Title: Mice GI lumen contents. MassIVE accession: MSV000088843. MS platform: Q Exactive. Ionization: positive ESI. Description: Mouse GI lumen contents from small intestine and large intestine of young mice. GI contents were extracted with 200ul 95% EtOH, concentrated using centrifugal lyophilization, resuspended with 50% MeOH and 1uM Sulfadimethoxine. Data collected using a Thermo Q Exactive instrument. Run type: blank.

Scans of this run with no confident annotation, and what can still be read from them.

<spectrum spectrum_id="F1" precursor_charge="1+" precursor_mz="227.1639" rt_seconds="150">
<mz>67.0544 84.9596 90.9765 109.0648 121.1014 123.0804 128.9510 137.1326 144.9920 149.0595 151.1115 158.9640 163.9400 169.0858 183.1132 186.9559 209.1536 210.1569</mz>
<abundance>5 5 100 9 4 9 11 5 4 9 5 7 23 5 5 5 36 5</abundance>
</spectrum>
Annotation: Best ion formula, uncertain: C13H23O3+. Much of the strong signal is not assigned to this ion.

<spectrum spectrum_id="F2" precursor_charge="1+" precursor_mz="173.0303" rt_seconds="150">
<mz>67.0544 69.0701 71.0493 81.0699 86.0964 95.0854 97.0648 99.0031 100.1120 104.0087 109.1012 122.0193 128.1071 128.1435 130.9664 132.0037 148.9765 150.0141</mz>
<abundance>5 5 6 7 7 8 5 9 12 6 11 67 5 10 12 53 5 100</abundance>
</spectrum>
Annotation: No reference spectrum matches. No formula scored well.

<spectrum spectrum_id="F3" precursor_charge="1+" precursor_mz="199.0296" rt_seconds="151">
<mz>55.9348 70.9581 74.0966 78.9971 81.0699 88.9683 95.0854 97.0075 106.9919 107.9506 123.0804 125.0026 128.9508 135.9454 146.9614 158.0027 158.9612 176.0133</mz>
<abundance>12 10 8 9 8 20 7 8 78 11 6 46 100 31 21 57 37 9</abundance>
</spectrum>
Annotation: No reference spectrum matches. No formula scored well.

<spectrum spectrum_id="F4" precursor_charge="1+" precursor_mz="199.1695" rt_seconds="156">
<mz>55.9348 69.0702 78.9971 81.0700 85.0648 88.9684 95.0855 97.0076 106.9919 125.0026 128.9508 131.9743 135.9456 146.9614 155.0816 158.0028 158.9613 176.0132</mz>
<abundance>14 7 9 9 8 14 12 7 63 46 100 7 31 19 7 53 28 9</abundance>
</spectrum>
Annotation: Ion C12H23O2+, likely [M+H]+ of C12H22O2; structure open. Much of the strong signal is not assigned to this ion.

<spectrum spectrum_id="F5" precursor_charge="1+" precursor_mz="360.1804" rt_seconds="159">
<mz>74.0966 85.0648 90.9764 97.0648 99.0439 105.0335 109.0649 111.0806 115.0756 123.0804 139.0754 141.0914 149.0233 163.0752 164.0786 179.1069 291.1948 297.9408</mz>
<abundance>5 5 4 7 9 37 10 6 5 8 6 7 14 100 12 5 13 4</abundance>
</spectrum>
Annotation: Likely Di(propylene glycol) dibenzoate, CC(COCC(C)OC(=O)c1ccccc1)OC(=O)c1ccccc1 or a close isomer (C20H22O5, [M+NH4]+).
Candidates for C20H22O5 [M+NH4]+, with the chance of each: Di(propylene glycol) dibenzoate, CC(COCC(C)OC(=O)c1ccccc1)OC(=O)c1ccccc1 32% | 2-(2-benzoyloxypropoxy)propyl benzoate, CC(COC(=O)c1ccccc1)OCC(C)OC(=O)c1ccccc1 17% | 3-(3-benzoyloxypropoxy)propyl benzoate, O=C(OCCCOCCCOC(=O)c1ccccc1)c1ccccc1 7% | 2-(1-benzoyloxypropan-2-yloxy)propyl benzoate, CC(COC(=O)c1ccccc1)OC(C)COC(=O)c1ccccc1 6% | something else 38%
Fragment ions: 179.1069 = C11H15O2+ | 163.0752 = C10H11O2+ | 149.0233 = C8H5O3+ | 141.0914 = C8H13O2+ | 139.0754 = C8H11O2+ | 123.0804 = C8H11O+ | 115.0756 = C6H11O2+ | 111.0806 = C7H11O+ | 109.0649 = C7H9O+ | 105.0335 = C7H5O+ | 99.0439 = C5H7O2+ | 97.0648 = C6H9O+ | 85.0648 = C5H9O+

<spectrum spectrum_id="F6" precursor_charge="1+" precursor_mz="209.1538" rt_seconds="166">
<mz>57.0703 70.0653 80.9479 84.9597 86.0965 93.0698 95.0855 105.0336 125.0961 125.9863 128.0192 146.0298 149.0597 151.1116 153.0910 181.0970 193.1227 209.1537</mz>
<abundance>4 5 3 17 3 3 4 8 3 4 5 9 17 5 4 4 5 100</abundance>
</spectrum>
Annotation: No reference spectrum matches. No formula scored well. Precursor loses C4H8 to 153.0910. Small ions: 151.1116 C10H15O+, 125.0961 C8H13O+, 95.0855 C7H11+, 93.0698 C7H9+, 86.0965 C5H12N+, 57.0703 C4H9+. Possible markers: 86.0965 (leucine or isoleucine immonium).

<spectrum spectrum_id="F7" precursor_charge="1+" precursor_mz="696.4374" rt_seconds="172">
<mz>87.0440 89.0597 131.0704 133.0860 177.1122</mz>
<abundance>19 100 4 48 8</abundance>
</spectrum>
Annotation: Likely HO-PEG15-OH, OCCOCCOCCOCCOCCOCCOCCOCCOCCOCCOCCOCCOCCOCCOCCO (C30H62O16, [M+NH4]+). Class: Organooxygen compounds.
Candidates for C30H62O16 [M+NH4]+, with the chance of each: HO-PEG15-OH, OCCOCCOCCOCCOCCOCCOCCOCCOCCOCCOCCOCCOCCOCCOCCO 89% | something else 11%
Fragment ions: 177.1122 = C8H17O4+ (*CCOCCOCCOCCO) | 133.0860 = C6H13O3+ (*CCOCCOCCO) | 131.0704 = C6H11O3+ | 89.0597 = C4H9O2+ (*CCOCCO) | 87.0440 = C4H7O2+

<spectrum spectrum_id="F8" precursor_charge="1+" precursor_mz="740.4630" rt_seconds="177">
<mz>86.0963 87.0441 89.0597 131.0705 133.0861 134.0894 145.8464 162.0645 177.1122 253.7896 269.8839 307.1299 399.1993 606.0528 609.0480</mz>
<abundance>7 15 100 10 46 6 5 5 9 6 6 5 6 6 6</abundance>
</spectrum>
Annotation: Likely HO-PEG16-OH, OCCOCCOCCOCCOCCOCCOCCOCCOCCOCCOCCOCCOCCOCCOCCOCCO (C32H66O17, [M+NH4]+). Class: Organooxygen compounds.
Candidates for C32H66O17 [M+NH4]+, with the chance of each: HO-PEG16-OH, OCCOCCOCCOCCOCCOCCOCCOCCOCCOCCOCCOCCOCCOCCOCCOCCO 81% | something else 19%
Fragment ions: 177.1122 = C8H17O4+ (*CCOCCOCCOCCO) | 133.0861 = C6H13O3+ (*CCOCCOCCO) | 131.0705 = C6H11O3+ | 89.0597 = C4H9O2+ (*CCOCCO) | 87.0441 = C4H7O2+
